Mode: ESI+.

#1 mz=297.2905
strong: 297.2898 [C18H37N2O+ precursor] | weak: 253.2645 [C16H33N2+ (loss of C2H4O)] 254.2667 141.1062 268.2625 [C17H34NO+ (loss of CH3N)] 111.0929 [C6H11N2+] 139.1256 183.1532 279.2809 [C18H35N2+ (loss of H2O)]
-> Likely formula C18H36N2O ([M+H]+, ion C18H37N2O+). Elutes at 6.8 min.
Possible structures for C18H36N2O [M+H]+ (probability): 42% 2-(2-tridecyl-4,5-dihydroimidazol-1-yl)ethanol, CCCCCCCCCCCCCC1=NCCN1CCO; 4% 1-(2-tridecyl-4,5-dihydroimidazol-1-yl)ethanol, CCCCCCCCCCCCCC1=NCCN1C(C)O; 54% something else

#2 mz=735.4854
strong: 735.4855 [C36H72NaO13+ precursor] | weak: 255.2327 [C16H31O2+] 256.2367
-> Tentatively CCCCCCCCCCCCCC(=O)OCCOCCOCCOCCOCCOCCOCCOCCOCCOCCOCCO or a related isomer (C36H72O13, [M+Na]+). This ion alone may not settle the call. Elutes at 8.8 min.

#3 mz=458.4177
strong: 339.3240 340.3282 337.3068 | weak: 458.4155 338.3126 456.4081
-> Candidate ion formulas, none certain: C27H56NO4+ (48% of fragment height). Elutes at 9.0 min.

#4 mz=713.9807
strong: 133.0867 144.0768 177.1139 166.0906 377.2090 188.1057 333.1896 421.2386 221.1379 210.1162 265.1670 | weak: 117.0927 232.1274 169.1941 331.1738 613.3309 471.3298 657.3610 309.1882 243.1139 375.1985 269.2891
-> Fragments with one fitting formula: 169.1941 C12H25+, 117.0927 C6H13O2+. Elutes at 9.7 min.

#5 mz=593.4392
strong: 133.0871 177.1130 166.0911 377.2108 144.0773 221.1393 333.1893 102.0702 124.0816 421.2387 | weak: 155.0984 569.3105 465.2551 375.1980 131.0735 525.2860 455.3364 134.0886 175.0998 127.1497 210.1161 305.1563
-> Fragments with one fitting formula: 127.1497 C9H19+. Elutes at 10.7 min.

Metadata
Source given for the study: Homo sapiens
Instrument: maXis
Sample: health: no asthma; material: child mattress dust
Title: Mattress Dust
Tags: asthma
Repository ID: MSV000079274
